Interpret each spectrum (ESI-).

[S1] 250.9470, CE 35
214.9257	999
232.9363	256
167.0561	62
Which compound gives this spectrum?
Likely inorganic or metal-containing ion. Estimated probability 0.80. Retention 896 s.

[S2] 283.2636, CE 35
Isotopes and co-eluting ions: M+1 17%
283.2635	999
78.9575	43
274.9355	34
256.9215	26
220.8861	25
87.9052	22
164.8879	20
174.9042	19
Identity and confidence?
The ion is C18H35O2-. Retention 900 s.

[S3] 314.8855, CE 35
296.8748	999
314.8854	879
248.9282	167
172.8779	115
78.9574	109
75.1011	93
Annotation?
Likely inorganic or metal-containing ion. Estimated probability 0.80. Retention 904 s.

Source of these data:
Organism or sample type: Mus musculus
Mass spectrometer: Thermo Q Exactive Orbitrap
Material: fetal heart
Genotype: Akita diabetic dam
Health: diabetic pregnancy (hyperglycemic)
Treatment: 13C-glucose infusion of dam for 3 hours
Time: embryonic day 15
Study: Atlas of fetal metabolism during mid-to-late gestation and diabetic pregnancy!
